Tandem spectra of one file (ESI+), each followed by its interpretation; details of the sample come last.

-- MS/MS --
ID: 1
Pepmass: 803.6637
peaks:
  121.0663 7
  126.0062 8
  159.0258 9
  164.9533 7
  168.0621 8
  184.0753 100 <C12H10NO+>
  185.0847 15
  186.0795 19
  199.1522 7
  240.9813 6
  275.0906 6
  280.9038 7
  326.7855 6
  433.0252 9
  451.2692 6
  463.1789 7
  471.2997 7
  493.1817 7
  504.8060 8
  512.1962 6
  526.3072 6
  529.9709 7
  546.3362 6
  633.1700 7
  660.5961 8 <C42H78NO4+ (loss of C3H14NO3P)>
  661.6097 10
  663.6241 6
  748.5044 7
-> Best ion formula, uncertain: C45H92N2O7P+. Retention time: 7.5 min.

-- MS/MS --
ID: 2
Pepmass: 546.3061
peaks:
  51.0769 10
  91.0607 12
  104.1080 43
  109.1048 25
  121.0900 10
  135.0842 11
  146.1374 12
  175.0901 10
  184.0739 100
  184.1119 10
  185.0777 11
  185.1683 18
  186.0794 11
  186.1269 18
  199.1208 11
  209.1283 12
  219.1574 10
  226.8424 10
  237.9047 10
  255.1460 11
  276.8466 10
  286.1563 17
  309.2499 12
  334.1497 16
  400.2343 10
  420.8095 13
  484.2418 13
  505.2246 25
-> Fragments with one fitting formula: 104.1080 C5H14NO+. Commonly read as 104.1080 (choline), though other structures fit. Retention time: 6.5 min.

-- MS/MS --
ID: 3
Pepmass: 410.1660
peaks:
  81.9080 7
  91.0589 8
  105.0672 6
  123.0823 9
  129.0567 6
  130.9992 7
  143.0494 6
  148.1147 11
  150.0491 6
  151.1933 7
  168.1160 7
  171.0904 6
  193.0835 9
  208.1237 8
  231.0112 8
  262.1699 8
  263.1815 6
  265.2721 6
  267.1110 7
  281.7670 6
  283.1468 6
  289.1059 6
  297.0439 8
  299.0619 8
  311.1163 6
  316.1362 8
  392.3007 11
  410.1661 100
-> Best ion formula, uncertain: C22H26NaO6+. The selected precursor is its M+1 isotope peak. Retention time: 5.7 min.

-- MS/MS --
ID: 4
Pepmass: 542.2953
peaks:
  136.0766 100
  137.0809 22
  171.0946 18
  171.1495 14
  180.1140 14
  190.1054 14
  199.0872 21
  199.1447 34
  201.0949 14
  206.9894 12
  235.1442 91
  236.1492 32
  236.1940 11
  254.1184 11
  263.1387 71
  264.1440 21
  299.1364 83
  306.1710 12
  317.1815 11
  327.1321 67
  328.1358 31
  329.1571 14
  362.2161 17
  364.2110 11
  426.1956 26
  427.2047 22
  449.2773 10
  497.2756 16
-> Neutral losses: CH3NO to 497.2756. Fragments with one fitting formula: 136.0766 C8H10NO+. Commonly read as 136.0766 (tyrosine immonium), though other structures fit. Retention time: 5.0 min.

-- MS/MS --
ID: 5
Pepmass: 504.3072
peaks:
  120.9650 16
  120.9831 12
  122.0261 10
  123.1199 15
  127.1512 11
  157.1014 12 <C12H13+>
  190.1148 12
  195.0040 14
  195.0415 14
  196.0060 11
  204.0688 9
  204.0972 10
  227.1244 12 <C10H20NaO4+>
  270.2522 14
  289.1356 9
  302.1466 14
  325.3711 9
  339.7690 9
  341.3047 78 <C21H41O3+ (loss of C2H7NNaO4P)>
  342.3103 33
  381.2950 15 <C21H42NaO4+ (loss of C2H6NO3P)>
  436.9719 9
  443.2570 24 <C21H41NaO6P+ (loss of C2H7NO)>
  444.2523 9 <C20H40NNaO6P+ (loss of C3H8O)>
  461.2042 15
  461.2658 100 <C21H43NaO7P+ (loss of C2H5N)>
  462.2682 43
  504.3102 21 <C23H48NNaO7P+ precursor>
-> Probably LPE 18:0, C23H48NO7P, as [M+Na]+. Retention time: 7.3 min.

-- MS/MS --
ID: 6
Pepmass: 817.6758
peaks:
  50.0016 10 <C3N+>
  62.9132 10
  125.0017 9
  163.8495 12
  184.0726 100 <C5H15NO4P+>
  185.0751 24
  239.0870 10
  240.9686 10
  247.2389 9 <C13H31N2O2+>
  344.1430 9
  363.1992 8
  365.3085 7
  369.0757 9
  373.1962 9
  373.9685 7
  420.9243 7
  468.2058 8
  526.1789 9
  539.1898 15
  618.0201 9
  675.6306 8
  696.5491 10
  711.0670 10
  728.8868 8
  749.9562 14
  775.0126 8
  815.6909 9
  817.6844 9 <C46H94N2O7P+ precursor>
-> A weak lead: PC O-38:2, C46H90NO7P, [M+NH4]+. This scan alone may not settle the call. Retention time: 7.1 min.

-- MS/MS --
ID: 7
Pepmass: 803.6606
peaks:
  121.1034 12
  148.0132 9
  184.0743 100
  185.0745 8
  256.9628 7
  302.8485 8
  312.0920 7
  333.2347 7
  339.2855 10
  342.3167 10 <C24H40N+>
  358.2499 7 <C19H37NO3P+>
  389.7307 7
  396.0071 7
  408.7586 7
  485.2495 16
  488.6534 9
  523.0787 7
  561.3287 8
  576.5197 8
  588.9864 9
  607.0154 7
  643.4197 7
  662.6205 11 <C39H85NO4P+ (loss of C6H7NO3)>
  703.6554 8
  705.4019 8
  737.9907 7
  742.6583 7
  803.6600 8 <C45H92N2O7P+ precursor>
-> Best ion formula, uncertain: C45H92N2O7P+. Retention time: 7.0 min.

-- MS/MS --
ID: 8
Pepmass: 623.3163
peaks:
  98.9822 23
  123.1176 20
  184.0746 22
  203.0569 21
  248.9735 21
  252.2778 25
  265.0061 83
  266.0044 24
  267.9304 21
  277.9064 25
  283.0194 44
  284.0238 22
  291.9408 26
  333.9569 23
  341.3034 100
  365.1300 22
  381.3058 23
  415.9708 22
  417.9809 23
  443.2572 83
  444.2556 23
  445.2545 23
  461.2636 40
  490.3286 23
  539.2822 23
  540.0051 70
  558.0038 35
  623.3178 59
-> The ion is C27H53NaO12P+. This scan alone may not settle the call. Retention time: 7.1 min.

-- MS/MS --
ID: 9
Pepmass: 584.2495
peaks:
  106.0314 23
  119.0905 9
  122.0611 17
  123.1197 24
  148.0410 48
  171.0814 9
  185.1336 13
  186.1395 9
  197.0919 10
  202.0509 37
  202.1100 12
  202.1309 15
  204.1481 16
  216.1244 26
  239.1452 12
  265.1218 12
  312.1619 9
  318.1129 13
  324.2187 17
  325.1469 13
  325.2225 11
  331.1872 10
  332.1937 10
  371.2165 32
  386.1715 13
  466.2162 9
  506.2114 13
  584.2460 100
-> The ion is C31H38NO10+. Retention time: 5.6 min.

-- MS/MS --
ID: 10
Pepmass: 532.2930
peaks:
  65.9266 19
  94.9966 18
  102.9769 17
  103.0516 25 <C3H7N2O2+>
  120.0849 23
  130.0651 41 <C9H8N+>
  159.0930 100 <C10H11N2+>
  159.1220 26
  160.0941 18
  171.1508 33
  175.0888 39
  187.0846 35
  192.0848 20
  205.0968 18 <C11H13N2O2+>
  219.1526 49
  241.1355 26 <C15H17N2O+>
  247.1450 23 <C14H19N2O2+>
  258.1585 85 <C15H20N3O+>
  261.1408 27 <C18H17N2+>
  269.1299 24 <C16H17N2O2+>
  272.1307 18
  286.1540 43 <C16H20N3O2+>
  287.1570 23
  306.1590 72 <C19H20N3O+>
  334.1570 67 <C20H20N3O2+ (loss of C10H18N2O2)>
  385.2270 28 <C26H29N2O+ (loss of C4H9N3O3)>
  433.2247 36 <C25H29N4O3+ (loss of C5H9NO)>
  437.1963 41 <C27H25N4O2+ (loss of C3H13NO2)>
-> Best ion formula, uncertain: C30H38N5O4+. Retention time: 6.2 min.

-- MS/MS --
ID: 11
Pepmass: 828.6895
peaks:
  86.0962 6 <C5H12N+>
  125.0019 6
  184.0755 100 <C12H10NO+>
  185.0675 7
  264.2957 6
  265.2661 6
  291.1979 9
  331.1951 6
  356.2176 7 <C15H35NO6P+>
  372.1607 5
  407.0085 5
  430.1676 6
  467.2134 6
  494.5597 6
  514.0079 7
  531.8306 8
  539.3892 7
  551.5106 14
  577.6280 6 <C40H81O+>
  619.6250 6
  630.6084 7
  631.2059 6
  641.2992 6
  648.6211 7
  689.6318 11
  690.6456 5
  766.6101 6 <C45H85NO6P+ (loss of C3H10O)>
  768.5802 7
-> A weak lead: PC O-40:2, C48H94NO7P, [M+H]+. This scan alone may not settle the call. Retention time: 7.1 min.

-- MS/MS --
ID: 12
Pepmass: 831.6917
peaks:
  83.9262 9
  151.0101 10
  156.8822 15
  178.1430 10 <C8H20NO3+>
  184.0733 100 <C5H15NO4P+>
  185.0751 24
  197.9477 11
  232.0943 8 <C6H19NO6P+>
  243.9774 14
  252.2678 13 <C17H34N+>
  264.2697 10 <C18H34N+>
  267.1664 9
  270.1019 12
  312.1447 8
  323.2912 8
  325.2205 11
  371.1660 19
  371.7234 9
  461.0335 11
  482.2589 12
  504.8326 8
  526.7037 8
  571.0961 10
  647.5508 9 <C36H76N2O5P+ (loss of C11H20O2)>
  704.8634 10
  747.0527 9
  813.6786 11 <C47H94N2O6P+ (loss of H2O)>
  831.6815 9
-> Best ion formula, uncertain: C47H96N2O7P+. This scan alone may not settle the call. Retention time: 6.6 min.

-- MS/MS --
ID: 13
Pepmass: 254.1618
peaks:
  60.9129 6
  82.0693 7
  98.0618 19
  110.0362 15
  111.0436 8 <C6H7O2+ (loss of C5H13N5)>
  119.0369 15
  120.0209 7
  120.0409 7
  122.0965 10 <C8H12N+ (loss of C3H8N4O2)>
  125.0734 22
  126.0779 5
  137.0464 100 <C5H5N4O+ (loss of C6H15NO)>
  138.0526 9
  153.0666 9 <C7H9N2O2+ (loss of C4H11N3)>
  154.0709 6
  165.0672 4
  167.1219 13
  167.9178 6
  168.1343 7
  195.1137 55 <C10H15N2O2+ (loss of CH5N3)>
  196.1153 8
  197.1293 5 <C10H17N2O2+ (loss of CH3N3)>
-> Tentatively Verpacamide A, NC(N)=NCCCC1NC(=O)C2CCCN2C1=O or a related isomer (C11H19N5O2, [M+H]+). Class: Carboxylic acids and derivatives. This scan alone may not settle the call. Retention time: 0.7 min.
Possible structures for C11H19N5O2 [M+H]+ (probability): Verpacamide A, NC(N)=NCCCC1NC(=O)C2CCCN2C1=O 62%; something else 38%

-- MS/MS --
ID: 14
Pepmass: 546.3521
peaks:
  91.0645 10
  104.1080 17 <C5H14NO+>
  105.1078 10
  146.9827 23 <C2H5NaO4P+>
  157.9819 10
  172.1084 13
  175.1178 12
  184.0732 11
  211.8479 11
  247.2180 12
  248.0050 12
  249.1866 10 <C16H25O2+>
  288.9897 12
  291.2358 19
  301.1104 14
  316.1889 12 <C12H31NO6P+>
  341.3083 27
  342.3160 11
  364.2830 14 <C20H39NNaO3+ (loss of C6H15O4P)>
  366.1786 13
  381.2997 12
  419.3470 12 <C25H48NaO3+ (loss of CH6NO4P)>
  443.2304 13
  475.2165 11
  487.2773 100 <C23H45NaO7P+ (loss of C3H9N)>
  488.2797 17
  489.2953 22 <C23H47NaO7P+ (loss of C3H7N)>
  546.3514 27 <C26H54NNaO7P+ precursor>
-> A weak lead: LPC 18:0, C26H54NO7P, [M+Na]+. Retention time: 7.4 min.

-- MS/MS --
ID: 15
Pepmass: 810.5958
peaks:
  70.9646 8
  86.0997 7
  146.9798 8
  177.1148 7
  184.0741 100 <C5H15NO4P+>
  207.9976 9
  215.0688 7
  216.9239 8
  239.0991 11
  293.1102 9
  337.2669 9
  377.1849 8 <C21H30O4P+>
  393.2148 7
  446.0390 8
  455.2083 7
  547.5206 9
  551.5064 10
  552.4999 7 <C34H66NO4+>
  558.3413 7
  619.6763 8
  622.3443 7
  623.0060 8
  623.5966 7 <C40H79O4+ (loss of C6H6NO4P)>
  624.1476 7
  625.5191 8
  627.5509 8
  690.2935 9
  736.0145 9
-> Ion C46H85NO8P+, likely [M+H]+ of C46H84NO8P; structure open. Retention time: 7.2 min.

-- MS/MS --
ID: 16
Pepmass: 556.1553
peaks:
  89.0838 9
  110.0747 9
  136.0634 100
  139.0551 9 <C11H7+>
  141.0830 9
  143.0852 9 <C11H11+>
  155.0817 9
  158.0871 10
  167.1124 8
  181.0573 11
  186.1234 11
  191.1111 9
  194.1070 8
  250.1544 9
  258.1112 10
  270.1085 10
  323.0660 8
  327.1807 8
  337.1797 12
  339.1317 9
  353.1812 9 <C16H25N4O5+>
  367.0319 9 <C14H12N2O8P+ (loss of C6H15N5O2)>
  389.2246 8
  398.1461 9
  457.1151 9 <C17H22N4O9P+ (loss of C3H5N3O)>
  470.2471 9
  481.2510 9
  513.1426 9
-> Best ion formula, uncertain: C20H27N7O10P+. This scan alone may not settle the call. Retention time: 2.7 min.
Possible structures for C20H26N7O10P [M+H]+ (probability): Cc1cn(C2CC(OP(=O)(O)OCC3OC(n4cnc5c(N)ncnc54)CC3O)C(CO)O2)c(=O)[nH]c1=O 24%; Cc1cn(C2CC(O)C(COP(=O)(O)OCC3OC(n4cnc5c(N)ncnc54)CC3O)O2)c(=O)[nH]c1=O 3%; something else 73%

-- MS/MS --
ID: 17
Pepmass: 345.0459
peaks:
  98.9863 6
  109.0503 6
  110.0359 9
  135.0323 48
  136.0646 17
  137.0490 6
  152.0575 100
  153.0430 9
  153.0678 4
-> Ranked ion formulas (unconfirmed): C10H15N2NaO8P+ (score 0.10, explains 100%). Retention time: 0.4 min.

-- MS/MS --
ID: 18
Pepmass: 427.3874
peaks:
  81.0716 9
  85.1065 12
  110.1078 9
  119.0859 9 <C9H11+>
  122.0565 11
  135.1193 12
  142.9375 7
  199.0702 9
  213.1633 12 <C16H21+>
  216.8797 8
  266.9936 9
  268.1840 9
  269.2884 10
  301.1378 7
  309.2824 11
  310.2748 8 <C19H36NO2+ (loss of C6H15NO)>
  320.3306 7 <C22H42N+ (loss of C3H9NO3)>
  324.3246 100 <C21H42NO+ (loss of C4H9NO2)>
  324.3921 8
  325.3284 15
  325.3580 9 <C21H45N2+ (loss of C4H6O3)>
  325.3994 11
  328.2990 11 <C23H38N+ (loss of C2H13NO3)>
  354.3056 8
  354.3355 6 <C22H44NO2+ (loss of C3H7NO)>
  380.3800 8
  393.2419 9
  409.3364 7
-> Ion C25H51N2O3+, likely [M+H]+ of C25H50N2O3; structure open. This scan alone may not settle the call. Retention time: 7.4 min.
Possible structures for C25H50N2O3 [M+H]+ (probability): carboxymethyl-dimethyl-[3-(octadecanoylamino)propyl]azanium, CCCCCCCCCCCCCCCCCC(=O)NCCC[N+](C)(C)CC(=O)[O-] 35%; CC(C)CCCCCCCCCCCCCCC(=O)NCCC[N+](C)(C)CC(=O)[O-] 7%; something else 58%

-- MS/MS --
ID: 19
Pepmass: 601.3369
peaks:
  80.9467 9
  85.1141 10
  95.0860 9 <C7H11+>
  111.0802 11 <C7H11O+>
  123.1156 8 <C9H15+>
  155.0121 29
  175.2235 10
  184.0710 7
  189.1214 9
  194.8834 9
  201.1631 11 <C15H21+>
  220.1420 8
  224.9042 11
  260.9648 11 <C4H6O11P+>
  261.0420 15
  281.2538 8
  284.9329 8
  312.1801 8
  335.0726 8 <C9H20O11P+>
  341.3052 100 <C21H41O3+>
  342.3120 41
  343.3076 9
  366.0047 8
  374.1651 7
  439.2981 8 <C25H44O4P+ (loss of C2H10O8)>
  474.8798 10
  529.1431 8
  552.3699 9
-> A weak lead: LPI 18:0, C27H53O12P, [M+H]+. Retention time: 7.1 min.

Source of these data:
Study organism: Homo sapiens
Mass spectrometer: maXis
Preparation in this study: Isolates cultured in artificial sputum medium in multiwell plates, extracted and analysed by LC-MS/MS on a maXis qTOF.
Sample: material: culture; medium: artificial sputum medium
Study: CF Strains ASM Media
Keywords: Cystic Fibrosis, isolates, pathogen
Accession: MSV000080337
